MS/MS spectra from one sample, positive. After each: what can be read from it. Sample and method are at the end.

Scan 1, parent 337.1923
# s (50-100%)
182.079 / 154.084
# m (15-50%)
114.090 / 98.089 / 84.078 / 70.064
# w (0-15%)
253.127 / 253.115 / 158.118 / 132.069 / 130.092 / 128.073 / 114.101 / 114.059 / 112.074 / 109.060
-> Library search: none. No formula scored well. Small ions: 158.118 C8H16NO2+, 70.064 C4H8N+. Often a marker: 70.064 (proline immonium); isomers are possible. Retention time: 6.9 min.

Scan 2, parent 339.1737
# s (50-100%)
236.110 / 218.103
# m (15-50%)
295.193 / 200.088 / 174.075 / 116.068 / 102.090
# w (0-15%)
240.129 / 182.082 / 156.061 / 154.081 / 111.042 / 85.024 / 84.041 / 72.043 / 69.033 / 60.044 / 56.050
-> [2M+H]+ of C7H11N3O2; best candidate, uncertain: 1-Methyl-L-histidine, Cn1cnc(CC(N)C(=O)O)c1. This ion alone may not settle the call. Retention time: 6.9 min.
Assigned peaks: m/z 56.050 C3H6N+ | m/z 60.044 C2H6NO+ | m/z 69.033 C4H5O+ | m/z 102.090 C5H12NO+ | m/z 154.081 C3H12N3O4+ | m/z 182.082 C9H12NO3+ | m/z 218.103 C10H12N5O+ | m/z 236.110 C10H14N5O2+

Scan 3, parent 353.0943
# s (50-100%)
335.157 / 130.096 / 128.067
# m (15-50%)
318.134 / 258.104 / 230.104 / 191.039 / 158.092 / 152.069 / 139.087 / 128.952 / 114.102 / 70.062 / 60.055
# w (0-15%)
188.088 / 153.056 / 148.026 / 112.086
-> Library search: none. No formula scored well. Small ions: 139.087 C7H11N2O+. Retention time: 6.9 min.

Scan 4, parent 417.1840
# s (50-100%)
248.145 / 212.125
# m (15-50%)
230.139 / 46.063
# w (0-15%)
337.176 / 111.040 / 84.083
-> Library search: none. Candidate ion formulas, none certain: C18H29N2O9+ (91% of fragment height). Small ions: 46.063 C2H8N+. Retention time: 6.9 min.

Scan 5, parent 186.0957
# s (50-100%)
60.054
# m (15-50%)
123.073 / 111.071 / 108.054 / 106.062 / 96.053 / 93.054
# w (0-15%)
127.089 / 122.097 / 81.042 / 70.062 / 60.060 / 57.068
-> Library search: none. No formula scored well. Small ions: 122.097 C8H12N+. Retention time: 7.0 min.

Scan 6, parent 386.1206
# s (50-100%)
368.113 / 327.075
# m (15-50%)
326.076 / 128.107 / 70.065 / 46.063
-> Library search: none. Candidate ion formulas, none certain: C20H20NO7+ (100% of fragment height). Top candidate: [M+H]+ of C20H19NO7. If C20H20NO7+: peaks explained: 368.113 C20H18NO6+, 70.065 C4H8N+, 46.063 C2H8N+. Neutral losses: H2O to 368.113. Retention time: 7.0 min.

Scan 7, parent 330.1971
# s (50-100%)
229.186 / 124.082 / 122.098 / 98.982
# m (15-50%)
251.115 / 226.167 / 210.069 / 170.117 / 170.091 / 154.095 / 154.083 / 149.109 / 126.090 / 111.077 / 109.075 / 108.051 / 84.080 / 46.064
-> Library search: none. No formula scored well. Small ions: 84.080 C5H10N+, 46.064 C2H8N+. Often a marker: 84.080 (lysine or pipecolate immonium); isomers are possible. Retention time: 7.0 min.

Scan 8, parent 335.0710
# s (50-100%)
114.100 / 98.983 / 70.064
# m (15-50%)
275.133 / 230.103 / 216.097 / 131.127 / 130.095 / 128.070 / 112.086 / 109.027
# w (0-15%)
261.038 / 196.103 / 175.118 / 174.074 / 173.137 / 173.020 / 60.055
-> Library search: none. No formula scored well. Neutral losses: C6H10O5 to 173.020. Small ions: 131.127 C5H15N4+, 70.064 C4H8N+. Often a marker: 70.064 (proline immonium); isomers are possible. Retention time: 7.0 min.

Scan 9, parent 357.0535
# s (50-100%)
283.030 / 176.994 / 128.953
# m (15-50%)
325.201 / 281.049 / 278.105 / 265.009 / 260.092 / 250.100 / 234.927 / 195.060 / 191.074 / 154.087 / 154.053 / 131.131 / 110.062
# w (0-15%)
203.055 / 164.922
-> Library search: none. No formula scored well. Neutral losses: C6H12O6 to 176.994. Small ions: 154.087 C8H12NO2+. Retention time: 7.0 min.

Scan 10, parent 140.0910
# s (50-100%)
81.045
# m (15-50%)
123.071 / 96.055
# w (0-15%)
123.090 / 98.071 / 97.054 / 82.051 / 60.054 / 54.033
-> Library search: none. No formula scored well. Retention time: 7.0 min.

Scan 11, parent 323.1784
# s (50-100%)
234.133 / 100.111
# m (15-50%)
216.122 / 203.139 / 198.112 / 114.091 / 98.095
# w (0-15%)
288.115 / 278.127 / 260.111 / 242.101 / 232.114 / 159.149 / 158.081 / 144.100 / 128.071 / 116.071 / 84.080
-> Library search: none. Candidate ion formulas, none certain: C13H27N2O7+ (89% of fragment height). Small ions: 116.071 C5H10NO2+, 100.111 C6H14N+, 98.095 C6H12N+, 84.080 C5H10N+. Retention time: 7.0 min.

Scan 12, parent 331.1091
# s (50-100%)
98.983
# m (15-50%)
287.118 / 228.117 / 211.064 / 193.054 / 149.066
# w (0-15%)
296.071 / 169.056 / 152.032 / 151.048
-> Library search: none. No formula scored well. Neutral losses: H2O + NH3 to 296.071, CO2 to 287.118. Retention time: 7.0 min.

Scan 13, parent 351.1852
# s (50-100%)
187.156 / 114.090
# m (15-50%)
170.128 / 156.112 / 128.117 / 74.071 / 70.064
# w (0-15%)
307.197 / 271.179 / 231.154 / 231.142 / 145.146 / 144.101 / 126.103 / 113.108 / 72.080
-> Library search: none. No formula scored well. Small ions: 113.108 C6H13N2+, 74.071 C2H8N3+, 72.080 C4H10N+, 70.064 C4H8N+. Often a marker: 70.064 (proline immonium); isomers are possible. Retention time: 7.0 min.

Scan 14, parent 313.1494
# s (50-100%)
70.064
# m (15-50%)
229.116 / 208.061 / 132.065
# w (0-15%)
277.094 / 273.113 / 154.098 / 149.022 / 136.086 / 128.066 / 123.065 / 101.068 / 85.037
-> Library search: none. No formula scored well. Small ions: 85.037 C3H5N2O+, 70.064 C4H8N+. Often a marker: 70.064 (proline immonium); isomers are possible. Retention time: 7.1 min.

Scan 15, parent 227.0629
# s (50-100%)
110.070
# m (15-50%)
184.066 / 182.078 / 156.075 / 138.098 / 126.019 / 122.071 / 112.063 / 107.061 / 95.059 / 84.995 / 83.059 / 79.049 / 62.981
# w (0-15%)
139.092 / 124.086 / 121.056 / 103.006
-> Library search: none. No formula scored well. Retention time: 7.1 min.

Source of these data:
Study design: Metabolites in vinegar were profiled by UPLC-QTOF-MS.
Preparation in this study: UPLC-QTOF-MS of vinegar, positive mode.
Method: positive mode UPLC-QTOF
Run type: pooled QC
Project: Analysis of metabolites in vinegar using UPLC-Qtof-MS
Tags: vinegar
MassIVE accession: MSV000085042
